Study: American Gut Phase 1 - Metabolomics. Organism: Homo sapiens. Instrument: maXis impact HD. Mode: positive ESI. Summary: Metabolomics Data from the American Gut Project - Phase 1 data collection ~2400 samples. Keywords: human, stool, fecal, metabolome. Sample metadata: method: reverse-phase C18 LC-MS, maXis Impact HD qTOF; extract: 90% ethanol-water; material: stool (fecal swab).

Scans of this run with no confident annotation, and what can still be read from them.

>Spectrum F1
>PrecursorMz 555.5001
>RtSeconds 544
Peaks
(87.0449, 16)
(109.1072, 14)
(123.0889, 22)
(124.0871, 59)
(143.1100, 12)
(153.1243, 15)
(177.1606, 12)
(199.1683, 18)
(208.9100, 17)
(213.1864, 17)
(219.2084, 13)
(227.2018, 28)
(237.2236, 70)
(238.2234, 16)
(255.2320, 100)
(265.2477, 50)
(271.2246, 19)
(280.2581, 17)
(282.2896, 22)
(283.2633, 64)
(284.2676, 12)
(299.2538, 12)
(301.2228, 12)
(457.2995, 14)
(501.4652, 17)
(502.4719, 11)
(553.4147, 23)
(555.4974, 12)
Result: Tentative composition C34H67O5+.

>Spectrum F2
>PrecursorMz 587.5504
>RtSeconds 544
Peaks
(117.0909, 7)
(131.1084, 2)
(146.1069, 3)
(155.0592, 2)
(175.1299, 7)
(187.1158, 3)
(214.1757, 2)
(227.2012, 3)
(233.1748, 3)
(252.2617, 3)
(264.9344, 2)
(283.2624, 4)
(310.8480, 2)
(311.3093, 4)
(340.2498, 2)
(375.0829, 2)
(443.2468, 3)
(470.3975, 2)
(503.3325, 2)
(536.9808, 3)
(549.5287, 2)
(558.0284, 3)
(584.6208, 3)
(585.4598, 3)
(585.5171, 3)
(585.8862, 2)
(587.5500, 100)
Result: Ion formula C36H72N2NaO2+; adduct and structure open. This ion alone may not settle the call.

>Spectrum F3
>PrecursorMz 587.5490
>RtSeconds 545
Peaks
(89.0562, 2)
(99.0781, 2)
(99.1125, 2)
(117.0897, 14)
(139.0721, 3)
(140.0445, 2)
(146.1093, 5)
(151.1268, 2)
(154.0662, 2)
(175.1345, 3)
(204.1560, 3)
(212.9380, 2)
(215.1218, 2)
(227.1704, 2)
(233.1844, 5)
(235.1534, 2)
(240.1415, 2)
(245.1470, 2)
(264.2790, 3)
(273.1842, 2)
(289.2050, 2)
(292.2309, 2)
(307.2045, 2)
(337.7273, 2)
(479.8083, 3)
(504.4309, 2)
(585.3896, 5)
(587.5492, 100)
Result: Ion formula C36H72N2NaO2+; adduct and structure open. This ion alone may not settle the call.

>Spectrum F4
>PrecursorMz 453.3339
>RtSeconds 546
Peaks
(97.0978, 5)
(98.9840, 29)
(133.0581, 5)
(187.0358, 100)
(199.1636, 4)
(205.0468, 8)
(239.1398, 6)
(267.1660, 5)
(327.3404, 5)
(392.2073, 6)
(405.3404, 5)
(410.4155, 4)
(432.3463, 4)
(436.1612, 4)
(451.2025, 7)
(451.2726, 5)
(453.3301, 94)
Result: Formula candidates: C23H50O6P+, score 0.24.

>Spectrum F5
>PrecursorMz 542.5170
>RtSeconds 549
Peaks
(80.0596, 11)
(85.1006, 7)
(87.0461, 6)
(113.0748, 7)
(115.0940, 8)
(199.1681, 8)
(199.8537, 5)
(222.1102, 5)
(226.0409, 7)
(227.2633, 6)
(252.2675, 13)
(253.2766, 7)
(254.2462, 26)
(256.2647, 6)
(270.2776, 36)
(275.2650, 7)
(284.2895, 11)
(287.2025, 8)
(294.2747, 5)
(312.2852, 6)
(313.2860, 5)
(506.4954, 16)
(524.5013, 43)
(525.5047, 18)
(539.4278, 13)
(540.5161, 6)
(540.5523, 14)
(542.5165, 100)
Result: Tentative composition C33H68NO4+.

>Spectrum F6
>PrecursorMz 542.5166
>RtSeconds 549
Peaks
(85.0985, 4)
(109.0752, 6)
(110.1064, 4)
(111.1192, 4)
(114.0894, 3)
(115.0729, 3)
(199.1684, 3) = C12H23O2+
(215.1411, 3)
(227.1989, 5) = C14H27O2+
(240.2684, 6) = C16H34N+
(254.2531, 4)
(256.2687, 3)
(270.2482, 3)
(270.2801, 25) = C17H36NO+
(271.2782, 5)
(288.2889, 8) = C17H38NO2+
(303.2274, 3)
(328.2476, 3)
(472.3425, 3)
(506.5036, 7)
(507.4869, 4)
(524.4250, 3)
(524.5018, 46) = C33H66NO3+ loss of H2O
(525.5146, 11)
(539.4265, 4)
(540.4510, 5)
(540.5334, 15)
(542.5147, 100) = precursor
Result: A weak lead: Cer 33:0;O3, C33H67NO4, [M+H]+. Estimated probability 0.57.

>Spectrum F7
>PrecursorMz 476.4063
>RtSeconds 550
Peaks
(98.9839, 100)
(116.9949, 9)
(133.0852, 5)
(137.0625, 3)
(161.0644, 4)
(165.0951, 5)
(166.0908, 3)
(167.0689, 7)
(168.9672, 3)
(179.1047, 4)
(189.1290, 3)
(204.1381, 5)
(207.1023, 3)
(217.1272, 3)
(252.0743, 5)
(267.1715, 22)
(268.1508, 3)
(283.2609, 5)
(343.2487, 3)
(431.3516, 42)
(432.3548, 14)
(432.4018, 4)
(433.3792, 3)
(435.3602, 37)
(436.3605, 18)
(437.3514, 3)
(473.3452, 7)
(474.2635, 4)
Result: Tentative composition C30H54NO3+. This scan alone may not settle the call. Much of the strong signal is not assigned to this ion.

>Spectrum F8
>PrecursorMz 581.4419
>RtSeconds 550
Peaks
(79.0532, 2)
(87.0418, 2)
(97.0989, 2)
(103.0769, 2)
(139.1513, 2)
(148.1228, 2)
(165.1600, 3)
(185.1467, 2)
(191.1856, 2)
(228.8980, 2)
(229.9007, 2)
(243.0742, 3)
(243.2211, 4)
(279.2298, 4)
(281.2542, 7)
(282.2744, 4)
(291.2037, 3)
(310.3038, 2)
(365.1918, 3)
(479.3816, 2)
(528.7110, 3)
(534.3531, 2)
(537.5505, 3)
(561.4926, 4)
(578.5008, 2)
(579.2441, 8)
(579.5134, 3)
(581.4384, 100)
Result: Tentative composition C32H62NaO7+. This ion alone may not settle the call.

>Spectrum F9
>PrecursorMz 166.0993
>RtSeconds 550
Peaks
(81.0443, 6) = C4H5N2+ loss of C4H7NO
(83.0613, 9)
(85.0417, 5)
(108.0437, 6) = C6H6NO+ loss of C2H6N2
(123.0905, 4) = C7H11N2+ loss of HNCO
(124.0866, 100) = C6H10N3+ loss of C2H2O
(125.0411, 3)
(125.0842, 10)
(132.1263, 3)
(138.0514, 4)
(166.0969, 88) = precursor
Result: Ion C8H12N3O+, likely [M+H]+ of C8H11N3O; structure open. Estimated probability 0.80.
Structure candidates for C8H11N3O [M+H]+, most likely first: CC(=O)Nc1ccc(C)c(N)n1 (in silico), p=8%; N-(2,4-diaminophenyl)acetamide, CC(=O)Nc1ccc(N)cc1N, p=8%; CC(=O)Nc1nc(N)ccc1C (in silico), p=4%; CC(=O)Nc1cc(C)cc(N)n1 (in silico), p=4%; not listed, p=76%

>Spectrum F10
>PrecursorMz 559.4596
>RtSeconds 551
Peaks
(124.0875, 18)
(125.0829, 4)
(126.0648, 5)
(177.1139, 2)
(199.1691, 2)
(227.1994, 100) = C14H27O2+
(228.2020, 18)
(262.2537, 3)
(267.1680, 2)
(282.2822, 2)
(354.0677, 2)
(359.2730, 2)
(367.3548, 4)
(399.2391, 3)
(501.3113, 2)
(557.3613, 4)
(557.4635, 2)
Result: Ion C32H63O7+, likely [M+H]+ of C32H62O7; structure open. This scan alone may not settle the call. Estimated probability 0.82.
Structure candidates, most likely first: CCCCCCCCCCCC(=O)OCCOCCOCCOCCOC(=O)CCCCCCCCCCC as [M+H]+, p=41%; CCCCCCCCCCCC(=O)OCCOCCOCCOCCOCCOCCOCCCCCCCC as [M+H-H2O]+, p=6%; not listed, p=53%

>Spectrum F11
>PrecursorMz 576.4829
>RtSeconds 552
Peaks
(81.9594, 2)
(109.1035, 3)
(135.1192, 2)
(137.1295, 2)
(144.1754, 2)
(147.1179, 2)
(157.1275, 3)
(171.1356, 2)
(181.1546, 2)
(186.1209, 4)
(199.1679, 5) = C12H23O2+
(227.2005, 100) = C14H27O2+
(228.2100, 7)
(229.2079, 2)
(242.8731, 2)
(255.1582, 2)
(255.2327, 8) = C16H31O2+
(264.2326, 2)
(273.2171, 4)
(285.0415, 4)
(313.2900, 2)
(505.3330, 2)
(517.3654, 3)
(556.5603, 2)
(560.4514, 3)
(573.3521, 3)
(573.4756, 2)
(576.4788, 7) = precursor
Result: Tentative composition C32H66NO7+. Estimated probability 0.59.

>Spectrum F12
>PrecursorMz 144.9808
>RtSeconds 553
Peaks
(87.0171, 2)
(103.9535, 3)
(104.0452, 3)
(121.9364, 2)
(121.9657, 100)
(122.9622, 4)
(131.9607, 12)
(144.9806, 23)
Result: Likely inorganic or metal-containing ion. Estimated probability 0.80.

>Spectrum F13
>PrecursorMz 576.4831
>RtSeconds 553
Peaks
(83.0100, 6)
(133.0973, 8)
(152.0403, 7)
(157.1215, 10) = C9H17O2+
(162.9038, 6)
(171.1405, 13)
(199.1672, 19)
(201.1633, 7) = C15H21+
(227.1993, 100) = C14H27O2+
(228.2021, 9)
(255.2274, 14)
(256.2289, 8)
(277.2132, 7)
(279.2391, 12)
(281.2975, 8)
(299.2627, 7)
(309.2862, 7)
(310.3042, 7)
(353.9587, 7)
(411.0367, 8)
(551.2659, 8)
(556.4111, 7)
(559.4531, 10) = C32H63O7+ loss of NH3
(560.4705, 10)
(561.4803, 10)
(573.3649, 12)
(573.4399, 7)
(574.3551, 16)
Result: Ion C32H66NO7+, likely [M+NH4]+ of C32H62O7; structure open. This scan alone may not settle the call. Estimated probability 0.72.
Structure candidates for C32H62O7 [M+NH4]+, most likely first: CCCCCCCCCCCC(=O)OCCOCCOCCOCCOC(=O)CCCCCCCCCCC, p=24%; not listed, p=76%

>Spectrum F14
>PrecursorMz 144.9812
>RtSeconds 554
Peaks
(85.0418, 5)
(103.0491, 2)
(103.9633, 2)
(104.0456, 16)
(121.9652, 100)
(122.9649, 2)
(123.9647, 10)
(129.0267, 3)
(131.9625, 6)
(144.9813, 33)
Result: Tentative composition C2H7ClO3P+. This scan alone may not settle the call. Much of the strong signal is not assigned to this ion.

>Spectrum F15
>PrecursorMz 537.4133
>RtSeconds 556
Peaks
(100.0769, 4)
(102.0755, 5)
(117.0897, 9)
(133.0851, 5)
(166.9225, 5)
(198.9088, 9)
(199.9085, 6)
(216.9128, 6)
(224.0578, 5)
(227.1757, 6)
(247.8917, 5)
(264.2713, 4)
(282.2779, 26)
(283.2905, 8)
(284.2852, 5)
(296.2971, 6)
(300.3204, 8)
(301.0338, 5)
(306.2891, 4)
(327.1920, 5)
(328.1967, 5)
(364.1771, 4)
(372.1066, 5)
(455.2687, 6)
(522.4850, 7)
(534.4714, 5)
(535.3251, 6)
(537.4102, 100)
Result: Tentative composition C30H58NaO6+. This ion alone may not settle the call.

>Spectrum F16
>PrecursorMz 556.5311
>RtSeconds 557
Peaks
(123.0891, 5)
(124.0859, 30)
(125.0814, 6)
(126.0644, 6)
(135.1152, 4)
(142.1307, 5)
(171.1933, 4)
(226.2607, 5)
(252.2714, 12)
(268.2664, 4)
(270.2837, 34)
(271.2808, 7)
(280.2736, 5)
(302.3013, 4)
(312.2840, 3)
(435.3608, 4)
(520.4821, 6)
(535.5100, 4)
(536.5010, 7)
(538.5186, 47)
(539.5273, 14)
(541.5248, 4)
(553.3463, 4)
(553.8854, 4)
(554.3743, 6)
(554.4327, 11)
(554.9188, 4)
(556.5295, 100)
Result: Probably Cer 34:0;O3, C34H69NO4, as [M+H]+.

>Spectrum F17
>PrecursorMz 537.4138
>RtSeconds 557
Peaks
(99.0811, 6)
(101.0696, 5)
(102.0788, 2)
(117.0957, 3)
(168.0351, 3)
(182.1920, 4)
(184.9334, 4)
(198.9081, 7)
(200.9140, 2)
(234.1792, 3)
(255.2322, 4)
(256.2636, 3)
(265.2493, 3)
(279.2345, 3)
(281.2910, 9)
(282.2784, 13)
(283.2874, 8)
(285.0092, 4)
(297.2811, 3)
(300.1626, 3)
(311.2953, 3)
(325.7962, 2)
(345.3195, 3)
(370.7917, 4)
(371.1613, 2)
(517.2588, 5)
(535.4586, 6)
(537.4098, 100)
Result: Tentative composition C30H58NaO6+. This ion alone may not settle the call.

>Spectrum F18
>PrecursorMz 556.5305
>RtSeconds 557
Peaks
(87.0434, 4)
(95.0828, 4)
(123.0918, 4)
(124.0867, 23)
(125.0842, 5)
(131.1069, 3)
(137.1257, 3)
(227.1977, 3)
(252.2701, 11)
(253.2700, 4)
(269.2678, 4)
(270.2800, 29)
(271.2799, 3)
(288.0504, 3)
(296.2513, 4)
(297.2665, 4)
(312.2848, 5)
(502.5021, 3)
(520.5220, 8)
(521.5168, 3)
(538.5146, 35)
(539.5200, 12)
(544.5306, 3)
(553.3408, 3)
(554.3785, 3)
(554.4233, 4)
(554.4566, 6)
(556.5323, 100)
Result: Ion formula C34H70NO4+; adduct and structure open.

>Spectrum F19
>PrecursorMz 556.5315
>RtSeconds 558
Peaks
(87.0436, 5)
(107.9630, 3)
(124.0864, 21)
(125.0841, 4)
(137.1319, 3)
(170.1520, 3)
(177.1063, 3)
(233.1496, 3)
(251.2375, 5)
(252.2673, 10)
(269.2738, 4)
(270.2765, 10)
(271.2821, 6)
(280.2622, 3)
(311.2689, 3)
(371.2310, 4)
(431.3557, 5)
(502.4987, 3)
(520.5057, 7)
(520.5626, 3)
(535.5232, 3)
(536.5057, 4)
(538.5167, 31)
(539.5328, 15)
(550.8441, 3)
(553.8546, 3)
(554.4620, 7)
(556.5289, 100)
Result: Ion C34H70NO4+, likely [M+H]+ of C34H69NO4; structure open.
